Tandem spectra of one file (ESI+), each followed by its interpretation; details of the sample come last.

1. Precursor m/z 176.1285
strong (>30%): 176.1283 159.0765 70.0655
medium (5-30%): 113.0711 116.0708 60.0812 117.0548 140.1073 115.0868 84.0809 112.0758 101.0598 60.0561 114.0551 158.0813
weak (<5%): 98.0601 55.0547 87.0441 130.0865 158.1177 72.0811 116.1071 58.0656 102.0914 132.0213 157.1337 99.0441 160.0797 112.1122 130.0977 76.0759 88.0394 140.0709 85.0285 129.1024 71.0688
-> C8H18NO3+; most likely C8H17NO3 as [M+H]+. No structure assigned. RT = 0.3 min.
Chance of each structure for C8H17NO3 [M+H]+: 5-(2-hydroxypropylamino)pentanoic acid, CC(O)CNCCCCC(=O)O 24%; 5-(3-hydroxypropylamino)pentanoic acid, O=C(O)CCCCNCCCO 4%; something else 72%
Peaks: m/z 55.0547 C4H7+; m/z 58.0656 C3H8N+; m/z 60.0812 C3H10N+; m/z 70.0655 C4H8N+; m/z 72.0811 C4H10N+; m/z 76.0759 C3H10NO+; m/z 84.0809 C5H10N+; m/z 85.0285 C4H5O2+; m/z 87.0441 C4H7O2+; m/z 88.0394 C3H6NO2+; m/z 98.0601 C5H8NO+; m/z 99.0441 C5H7O2+; m/z 101.0598 C5H9O2+; m/z 102.0914 C5H12NO+; m/z 112.0758 C6H10NO+; m/z 112.1122 C7H14N+; m/z 114.0551 C5H8NO2+; m/z 116.0708 C5H10NO2+; m/z 116.1071 C6H14NO+; m/z 117.0548 C5H9O3+; m/z 130.0865 C6H12NO2+; m/z 140.1073 C8H14NO+; m/z 158.1177 C8H16NO2+; m/z 176.1283 precursor

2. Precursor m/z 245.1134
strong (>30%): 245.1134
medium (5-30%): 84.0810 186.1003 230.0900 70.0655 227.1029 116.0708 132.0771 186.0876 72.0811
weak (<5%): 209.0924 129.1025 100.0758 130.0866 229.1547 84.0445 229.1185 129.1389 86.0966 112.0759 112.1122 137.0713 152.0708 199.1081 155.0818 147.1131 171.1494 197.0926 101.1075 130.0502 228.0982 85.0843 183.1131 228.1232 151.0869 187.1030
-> C10H17N2O5+; most likely C10H16N2O5 as [M+H]+. No structure assigned. Class: Carboxylic acids and derivatives. RT = 0.3 min.
Chance of each structure for C10H16N2O5 [M+H]+: Palythine, COC1=C(N)CC(O)(CO)CC1=NCC(=O)O 13%; Prolylglutamic acid, O=C(O)CCC(NC(=O)C1CCCN1)C(=O)O 7%; something else 80%
Peaks: m/z 70.0655 C4H8N+; m/z 72.0811 C4H10N+; m/z 84.0445 C4H6NO+; m/z 84.0810 C5H10N+; m/z 86.0966 C5H12N+; m/z 100.0758 C5H10NO+; m/z 101.1075 C5H13N2+; m/z 112.0759 C6H10NO+; m/z 112.1122 C7H14N+; m/z 116.0708 C5H10NO2+; m/z 129.1025 C6H13N2O+; m/z 129.1389 C7H17N2+; m/z 130.0502 C5H8NO3+; m/z 130.0866 C6H12NO2+; m/z 137.0713 C7H9N2O+; m/z 147.1131 C6H15N2O2+; m/z 151.0869 C8H11N2O+; m/z 152.0708 C8H10NO2+; m/z 155.0818 C7H11N2O2+; m/z 183.1131 C9H15N2O2+; m/z 197.0926 C9H13N2O3+; m/z 199.1081 C9H15N2O3+; m/z 209.0924 C10H13N2O3+; m/z 227.1029 C10H15N2O4+; m/z 230.0900 C9H14N2O5+•; m/z 245.1134 precursor

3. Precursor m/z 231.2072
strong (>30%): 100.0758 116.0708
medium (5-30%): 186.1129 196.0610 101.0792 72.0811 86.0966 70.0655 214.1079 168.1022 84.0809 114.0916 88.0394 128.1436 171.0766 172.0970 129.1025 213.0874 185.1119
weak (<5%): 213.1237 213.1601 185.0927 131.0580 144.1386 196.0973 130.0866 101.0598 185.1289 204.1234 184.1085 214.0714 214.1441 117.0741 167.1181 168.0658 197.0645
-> Tentative composition C12H27N2O2+. RT = 0.3 min.
Peaks: m/z 70.0655 C4H8N+; m/z 72.0811 C4H10N+; m/z 84.0809 C5H10N+; m/z 86.0966 C5H12N+; m/z 88.0394 C3H6NO2+; m/z 100.0758 C5H10NO+; m/z 114.0916 C6H12NO+; m/z 116.0708 C5H10NO2+; m/z 128.1436 C8H18N+; m/z 129.1025 C6H13N2O+

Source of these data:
Organism: Homo sapiens
Instrument: Q Exactive
Study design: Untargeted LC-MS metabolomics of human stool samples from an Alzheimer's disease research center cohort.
Material: stool
Data set: U19 Stanford ADRC Samples
